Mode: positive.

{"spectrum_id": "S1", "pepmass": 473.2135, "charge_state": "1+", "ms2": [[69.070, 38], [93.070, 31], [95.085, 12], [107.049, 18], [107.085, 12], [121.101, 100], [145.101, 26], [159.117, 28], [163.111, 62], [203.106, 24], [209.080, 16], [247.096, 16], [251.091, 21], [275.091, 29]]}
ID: C26H33O8+; most likely C26H32O8 as [M+H]+. No structure assigned. Estimated probability 0.77. RT 340 s.
Peak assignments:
- 275.091 = C15H15O5+
- 251.091 = C13H15O5+
- 247.096 = C14H15O4+
- 209.080 = C11H13O4+
- 203.106 = C13H15O2+
- 163.111 = C11H15O+
- 159.117 = C12H15+
- 145.101 = C11H13+
- 121.101 = C9H13+
- 107.085 = C8H11+
- 107.049 = C7H7O+
- 95.085 = C7H11+
- 93.070 = C7H9+
- 69.070 = C5H9+

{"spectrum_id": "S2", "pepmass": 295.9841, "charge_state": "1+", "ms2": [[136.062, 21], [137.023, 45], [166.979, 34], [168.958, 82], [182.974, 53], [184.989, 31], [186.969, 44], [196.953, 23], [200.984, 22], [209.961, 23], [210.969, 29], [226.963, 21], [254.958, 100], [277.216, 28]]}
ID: Likely iron adduct ion: FeC10H10NO6+. Estimated probability 0.62. RT 29 s.

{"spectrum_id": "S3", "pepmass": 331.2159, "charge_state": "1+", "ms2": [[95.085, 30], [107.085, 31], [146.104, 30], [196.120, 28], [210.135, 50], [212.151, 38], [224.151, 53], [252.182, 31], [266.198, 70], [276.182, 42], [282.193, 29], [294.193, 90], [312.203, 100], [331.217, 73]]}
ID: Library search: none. No confident formula. By mass alone: 107.085 C8H11+, 95.085 C7H11+. RT 287 s.

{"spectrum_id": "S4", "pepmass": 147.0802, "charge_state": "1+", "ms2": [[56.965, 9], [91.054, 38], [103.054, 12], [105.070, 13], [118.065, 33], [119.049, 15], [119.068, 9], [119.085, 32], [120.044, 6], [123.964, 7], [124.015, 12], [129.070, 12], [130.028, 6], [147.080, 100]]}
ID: Composition C10H11O+; not identified further. This scan alone may not settle the call. Estimated probability 0.98. RT 115 s.
Possible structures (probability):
- 2-Methyl-3-phenyl-2-propenal, CC(C=O)=Cc1ccccc1 as [M+H]+ (0.30)
- 5-(cyclopenten-1-yl)-4-hydroxycyclopent-2-en-1-one, O=C1C=CC(O)C1C1=CCCC1 as [M+H-H2O]+ (0.07)
- 2-phenylbut-3-enal, C=CC(C=O)c1ccccc1 as [M+H]+ (0.04)
- not listed (0.59)
Peak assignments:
- 147.080 = C10H11O+ (precursor)
- 129.070 = C10H9+ (H2O lost)
- 119.085 = C9H11+ (CO lost)
- 119.049 = C8H7O+ (C2H4 lost)
- 105.070 = C8H9+ (C2H2O lost)
- 103.054 = C8H7+ (C2H4O lost)
- 91.054 = C7H7+ (C3H4O lost)

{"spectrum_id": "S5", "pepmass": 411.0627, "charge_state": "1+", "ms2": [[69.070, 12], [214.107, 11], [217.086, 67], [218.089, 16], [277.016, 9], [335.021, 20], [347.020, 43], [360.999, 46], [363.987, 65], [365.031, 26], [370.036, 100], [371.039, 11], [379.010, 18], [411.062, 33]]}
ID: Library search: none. No confident formula. By mass alone: 69.070 C5H9+. RT 390 s.

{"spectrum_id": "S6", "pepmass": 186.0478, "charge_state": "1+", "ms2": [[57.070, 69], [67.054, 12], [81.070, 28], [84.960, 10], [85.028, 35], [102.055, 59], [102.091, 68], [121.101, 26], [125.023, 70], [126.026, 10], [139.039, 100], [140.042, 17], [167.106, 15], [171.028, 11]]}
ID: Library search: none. No confident formula. RT 25 s.

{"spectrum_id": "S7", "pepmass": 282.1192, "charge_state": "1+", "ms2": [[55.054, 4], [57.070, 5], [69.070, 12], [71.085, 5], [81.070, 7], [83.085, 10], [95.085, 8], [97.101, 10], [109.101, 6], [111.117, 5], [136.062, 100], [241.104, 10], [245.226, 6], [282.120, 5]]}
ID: C11H16N5O4+; most likely C11H15N5O4 as [M+H]+. No structure assigned. Estimated probability 0.74. RT 30 s.
Possible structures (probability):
- 3'-O-Methyladenosine, COC1C(CO)OC(n2cnc3c(N)ncnc32)C1O as [M+H]+ (0.09)
- 5'-O-methyladenosine, COCC1OC([n+]2cnc3c(N)[nH]cnc2-3)C(O)C1O as [M]+ (0.07)
- CC1(O)C(CO)OC(n2cnc3c(N)ncnc32)C1O as [M+H]+ (0.05)
- not listed (0.79)
Peak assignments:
- 282.120 = C11H16N5O4+ (precursor)
- 136.062 = C5H6N5+
- 111.117 = C8H15+
- 109.101 = C8H13+
- 97.101 = C7H13+
- 95.085 = C7H11+
- 83.085 = C6H11+
- 81.070 = C6H9+
- 71.085 = C5H11+
- 69.070 = C5H9+
- 57.070 = C4H9+
- 55.054 = C4H7+

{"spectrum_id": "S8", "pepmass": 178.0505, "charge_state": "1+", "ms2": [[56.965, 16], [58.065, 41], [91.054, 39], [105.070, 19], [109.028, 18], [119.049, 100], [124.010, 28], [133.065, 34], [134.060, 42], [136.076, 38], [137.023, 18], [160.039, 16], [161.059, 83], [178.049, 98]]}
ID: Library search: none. No confident formula. Precursor loses CO2 to 134.060. By mass alone: 109.028 C6H5O2+, 91.054 C7H7+. Possible markers: 91.054 (benzyl or tropylium). RT 91 s.

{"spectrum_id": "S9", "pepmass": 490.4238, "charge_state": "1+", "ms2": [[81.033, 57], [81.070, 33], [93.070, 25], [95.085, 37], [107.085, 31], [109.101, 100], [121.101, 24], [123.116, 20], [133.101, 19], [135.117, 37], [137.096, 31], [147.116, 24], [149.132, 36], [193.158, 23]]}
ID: C31H56NO3+; most likely C31H52O3 as [M+NH4]+. No structure assigned. Estimated probability 0.80. RT 557 s.
Peak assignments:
- 193.158 = C13H21O+
- 149.132 = C11H17+
- 147.116 = C11H15+
- 137.096 = C9H13O+
- 135.117 = C10H15+
- 133.101 = C10H13+
- 123.116 = C9H15+
- 121.101 = C9H13+
- 109.101 = C8H13+
- 107.085 = C8H11+
- 95.085 = C7H11+
- 93.070 = C7H9+
- 81.070 = C6H9+
- 81.033 = C5H5O+

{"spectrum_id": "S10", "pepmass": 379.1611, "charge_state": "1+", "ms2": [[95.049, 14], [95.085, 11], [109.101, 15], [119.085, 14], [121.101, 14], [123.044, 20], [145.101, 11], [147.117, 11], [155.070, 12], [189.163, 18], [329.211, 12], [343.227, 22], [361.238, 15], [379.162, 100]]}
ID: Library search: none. No confident formula. By mass alone: 155.070 C8H11O3+, 147.117 C11H15+, 145.101 C11H13+, 123.044 C7H7O2+, 121.101 C9H13+, 119.085 C9H11+, 109.101 C8H13+, 95.085 C7H11+, 95.049 C6H7O+. RT 285 s.

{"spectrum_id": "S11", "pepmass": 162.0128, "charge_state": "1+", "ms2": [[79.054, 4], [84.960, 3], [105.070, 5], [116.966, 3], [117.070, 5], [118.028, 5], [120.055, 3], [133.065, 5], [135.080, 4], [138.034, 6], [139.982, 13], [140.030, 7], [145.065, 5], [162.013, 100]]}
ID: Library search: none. No confident formula. RT 36 s.

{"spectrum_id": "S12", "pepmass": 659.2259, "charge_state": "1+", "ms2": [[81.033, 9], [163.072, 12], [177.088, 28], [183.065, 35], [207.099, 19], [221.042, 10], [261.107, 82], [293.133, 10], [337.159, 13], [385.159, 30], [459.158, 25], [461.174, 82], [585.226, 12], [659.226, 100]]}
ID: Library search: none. No confident formula. Precursor loses C2H2O3 to 585.226. By mass alone: 81.033 C5H5O+. RT 325 s.

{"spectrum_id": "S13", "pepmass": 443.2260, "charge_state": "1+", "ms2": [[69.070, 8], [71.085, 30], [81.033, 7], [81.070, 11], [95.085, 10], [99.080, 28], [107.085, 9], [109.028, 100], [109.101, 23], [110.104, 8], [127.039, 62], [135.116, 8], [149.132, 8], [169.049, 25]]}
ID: Ion formula probably C22H35O9+. Estimated probability 0.83. RT 555 s.
Peak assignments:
- 169.049 = C8H9O4+
- 149.132 = C11H17+
- 135.116 = C10H15+
- 127.039 = C6H7O3+
- 109.101 = C8H13+
- 109.028 = C6H5O2+
- 107.085 = C8H11+
- 99.080 = C6H11O+
- 95.085 = C7H11+
- 81.070 = C6H9+
- 81.033 = C5H5O+
- 71.085 = C5H11+
- 69.070 = C5H9+

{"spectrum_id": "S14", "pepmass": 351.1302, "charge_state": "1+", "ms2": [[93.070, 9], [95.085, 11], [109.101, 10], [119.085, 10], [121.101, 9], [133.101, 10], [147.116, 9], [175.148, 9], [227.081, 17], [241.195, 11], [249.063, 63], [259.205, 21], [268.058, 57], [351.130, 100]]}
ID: C18H20N2NaO4+; most likely C18H20N2O4 as [M+Na]+. No structure assigned. Another ion of the same compound would help confirm this. Estimated probability 0.73. RT 274 s.
Peak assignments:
- 351.130 = C18H20N2NaO4+ (precursor)
- 268.058 = C13H11NNaO4+ (C5H9N lost)
- 249.063 = C13H10N2NaO2+
- 227.081 = C13H11N2O2+
- 147.116 = C11H15+
- 133.101 = C10H13+
- 121.101 = C9H13+
- 119.085 = C9H11+
- 109.101 = C8H13+
- 95.085 = C7H11+
- 93.070 = C7H9+

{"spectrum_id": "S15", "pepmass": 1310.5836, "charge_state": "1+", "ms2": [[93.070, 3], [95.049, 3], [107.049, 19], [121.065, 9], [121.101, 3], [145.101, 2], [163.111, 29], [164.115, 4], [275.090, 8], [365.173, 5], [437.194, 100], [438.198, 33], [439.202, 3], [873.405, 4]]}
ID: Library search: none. No confident formula. By mass alone: 163.111 C11H15O+, 121.065 C8H9O+, 107.049 C7H7O+. RT 383 s.

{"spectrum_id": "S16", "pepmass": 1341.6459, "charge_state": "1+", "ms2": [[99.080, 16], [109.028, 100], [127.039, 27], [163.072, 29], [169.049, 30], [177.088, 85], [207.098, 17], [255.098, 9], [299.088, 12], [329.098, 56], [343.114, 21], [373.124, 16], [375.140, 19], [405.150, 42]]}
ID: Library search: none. No confident formula. By mass alone: 169.049 C8H9O4+, 127.039 C6H7O3+, 109.028 C6H5O2+, 99.080 C6H11O+. RT 549 s.

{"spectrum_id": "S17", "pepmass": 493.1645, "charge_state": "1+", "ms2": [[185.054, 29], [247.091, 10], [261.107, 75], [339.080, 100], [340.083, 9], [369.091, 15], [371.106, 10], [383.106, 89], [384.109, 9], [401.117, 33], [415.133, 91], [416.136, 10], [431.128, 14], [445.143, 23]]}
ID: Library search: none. No confident formula. RT 219 s.

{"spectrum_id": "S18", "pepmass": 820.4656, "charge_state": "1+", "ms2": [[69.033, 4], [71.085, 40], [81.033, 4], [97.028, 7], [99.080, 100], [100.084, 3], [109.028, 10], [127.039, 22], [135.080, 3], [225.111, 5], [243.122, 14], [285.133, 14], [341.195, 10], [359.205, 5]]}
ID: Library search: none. No confident formula. By mass alone: 127.039 C6H7O3+, 109.028 C6H5O2+, 99.080 C6H11O+, 97.028 C5H5O2+, 71.085 C5H11+. RT 461 s.

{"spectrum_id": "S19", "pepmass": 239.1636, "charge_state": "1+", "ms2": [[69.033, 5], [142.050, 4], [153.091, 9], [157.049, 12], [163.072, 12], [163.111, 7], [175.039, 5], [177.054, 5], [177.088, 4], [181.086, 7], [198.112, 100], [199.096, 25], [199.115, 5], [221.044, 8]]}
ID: Composition C14H23O3+; not identified further. This scan alone may not settle the call. Some main peaks are unassigned, so the spectrum may be mixed. RT 208 s.

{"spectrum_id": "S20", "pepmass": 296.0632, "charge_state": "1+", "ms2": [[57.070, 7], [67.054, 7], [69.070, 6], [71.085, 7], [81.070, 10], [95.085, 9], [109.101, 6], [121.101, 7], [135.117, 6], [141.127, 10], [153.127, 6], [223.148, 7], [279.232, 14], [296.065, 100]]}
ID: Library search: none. No confident formula. By mass alone: 95.085 C7H11+, 81.070 C6H9+, 71.085 C5H11+, 69.070 C5H9+, 67.054 C5H7+, 57.070 C4H9+. RT 389 s.

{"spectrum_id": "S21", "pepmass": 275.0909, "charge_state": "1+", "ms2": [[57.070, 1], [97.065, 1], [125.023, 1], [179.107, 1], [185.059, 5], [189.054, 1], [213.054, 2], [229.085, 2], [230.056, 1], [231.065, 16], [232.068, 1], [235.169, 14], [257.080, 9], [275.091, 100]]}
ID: C15H15O5+; most likely C15H14O5 as [M+H]+. No structure assigned. Estimated probability 0.76. RT 417 s.
Peak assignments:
- 275.091 = C15H15O5+ (precursor)
- 257.080 = C15H13O4+ (H2O lost)
- 231.065 = C13H11O4+ (C2H4O lost)
- 229.085 = C14H13O3+ (CH2O2 lost)
- 213.054 = C13H9O3+ (C2H6O2 lost)
- 189.054 = C11H9O3+ (C4H6O2 lost)
- 185.059 = C12H9O2+ (C3H6O3 lost)
- 125.023 = C6H5O3+
- 97.065 = C6H9O+
- 57.070 = C4H9+

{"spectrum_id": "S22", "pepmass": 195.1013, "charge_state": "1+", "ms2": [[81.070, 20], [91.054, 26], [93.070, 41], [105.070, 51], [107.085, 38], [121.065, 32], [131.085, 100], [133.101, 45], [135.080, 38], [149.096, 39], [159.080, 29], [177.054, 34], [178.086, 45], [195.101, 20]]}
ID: C11H15O3+; most likely C11H14O3 as [M+H]+. No structure assigned. This scan alone may not settle the call. Estimated probability 0.78. RT 241 s.
Peak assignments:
- 195.101 = C11H15O3+ (precursor)
- 159.080 = C11H11O+ (2 H2O lost)
- 149.096 = C10H13O+ (CH2O2 lost)
- 135.080 = C9H11O+ (C2H4O2 lost)
- 133.101 = C10H13+ (CH2O3 lost)
- 131.085 = C10H11+ (CH2O2 + H2O lost)
- 121.065 = C8H9O+ (C3H6O2 lost)
- 107.085 = C8H11+ (C3H4O3 lost)
- 105.070 = C8H9+ (C3H6O3 lost)
- 93.070 = C7H9+
- 91.054 = C7H7+
- 81.070 = C6H9+

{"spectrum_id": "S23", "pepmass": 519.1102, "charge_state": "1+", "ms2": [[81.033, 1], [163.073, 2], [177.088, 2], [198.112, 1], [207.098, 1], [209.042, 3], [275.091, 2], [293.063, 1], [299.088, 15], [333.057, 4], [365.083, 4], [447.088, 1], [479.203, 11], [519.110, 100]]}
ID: Ion formula probably C22H24NaO13+. Estimated probability 0.81. RT 251 s.
Peak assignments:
- 519.110 = C22H24NaO13+ (precursor)
- 447.088 = C19H20NaO11+ (C3H4O2 lost)
- 365.083 = C15H18NaO9+
- 333.057 = C14H14NaO8+
- 299.088 = C15H16NaO5+
- 293.063 = C12H14NaO7+
- 275.091 = C15H15O5+
- 209.042 = C8H10NaO5+
- 207.098 = C10H16NaO3+
- 177.088 = C9H14NaO2+
- 163.073 = C8H12NaO2+
- 81.033 = C5H5O+

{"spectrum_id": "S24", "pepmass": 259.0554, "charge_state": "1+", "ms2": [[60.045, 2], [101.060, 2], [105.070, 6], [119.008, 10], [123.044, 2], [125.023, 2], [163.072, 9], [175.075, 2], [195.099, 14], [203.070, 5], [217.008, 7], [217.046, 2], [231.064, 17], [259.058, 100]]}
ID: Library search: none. No confident formula. Precursor loses C3H6 to 217.008. By mass alone: 125.023 C6H5O3+, 105.070 C8H9+, 101.060 C5H9O2+, 60.045 C2H6NO+. RT 62 s.

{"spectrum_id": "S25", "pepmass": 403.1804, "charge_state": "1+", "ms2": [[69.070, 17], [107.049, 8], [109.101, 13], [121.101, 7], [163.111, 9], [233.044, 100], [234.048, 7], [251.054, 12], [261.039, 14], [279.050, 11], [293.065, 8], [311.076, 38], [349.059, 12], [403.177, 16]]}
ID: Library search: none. No confident formula. By mass alone: 163.111 C11H15O+, 121.101 C9H13+, 109.101 C8H13+, 107.049 C7H7O+, 69.070 C5H9+. RT 382 s.

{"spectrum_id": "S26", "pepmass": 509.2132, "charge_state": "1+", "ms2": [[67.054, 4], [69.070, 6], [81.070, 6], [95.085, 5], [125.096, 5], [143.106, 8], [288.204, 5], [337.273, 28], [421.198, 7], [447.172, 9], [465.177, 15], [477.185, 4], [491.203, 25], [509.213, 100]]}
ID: C27H34NaO8+; most likely C27H34O8 as [M+Na]+. No structure assigned. Estimated probability 0.92. RT 370 s.
Peak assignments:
- 509.213 = C27H34NaO8+ (precursor)
- 491.203 = C27H32NaO7+ (H2O lost)
- 421.198 = C24H30NaO5+ (C3H4O3 lost)
- 143.106 = C8H15O2+
- 125.096 = C8H13O+
- 95.085 = C7H11+
- 81.070 = C6H9+
- 69.070 = C5H9+
- 67.054 = C5H7+

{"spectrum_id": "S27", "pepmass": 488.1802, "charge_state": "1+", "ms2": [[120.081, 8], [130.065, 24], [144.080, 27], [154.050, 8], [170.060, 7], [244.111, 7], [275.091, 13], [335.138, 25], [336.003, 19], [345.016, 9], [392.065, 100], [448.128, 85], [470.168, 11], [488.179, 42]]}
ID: Ion formula probably C27H26N3O6+. Some main peaks are unassigned, so the spectrum may be mixed. RT 238 s.

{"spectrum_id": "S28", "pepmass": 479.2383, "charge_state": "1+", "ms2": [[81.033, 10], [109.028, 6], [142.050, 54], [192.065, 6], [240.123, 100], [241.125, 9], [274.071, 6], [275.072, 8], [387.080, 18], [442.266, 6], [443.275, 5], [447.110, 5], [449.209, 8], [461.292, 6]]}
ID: The ion at 240.123 would be the monomer if this is a proton-bound dimer. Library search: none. No confident formula. By mass alone: 142.050 C6H8NO3+, 109.028 C6H5O2+, 81.033 C5H5O+. RT 220 s.

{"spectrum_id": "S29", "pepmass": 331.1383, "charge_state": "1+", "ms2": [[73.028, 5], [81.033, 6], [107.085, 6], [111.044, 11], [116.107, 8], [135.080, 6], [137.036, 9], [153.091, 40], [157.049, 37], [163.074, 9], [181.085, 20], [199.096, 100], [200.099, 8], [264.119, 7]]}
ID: Ion formula probably C15H23O8+. Estimated probability 0.88. RT 183 s.
Peak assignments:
- 199.096 = C10H15O4+
- 181.085 = C10H13O3+
- 163.074 = C10H11O2+
- 157.049 = C7H9O4+
- 153.091 = C9H13O2+
- 135.080 = C9H11O+
- 111.044 = C6H7O2+
- 107.085 = C8H11+
- 81.033 = C5H5O+
- 73.028 = C3H5O2+

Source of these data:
Species: Alternaria
Instrument: Q Exactive
Material: fungal culture extract
Extract: ethyl acetate
Time: 3 weeks
Method: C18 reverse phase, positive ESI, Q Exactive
Study: Chemical and Genetic Fungal Diversity
Repository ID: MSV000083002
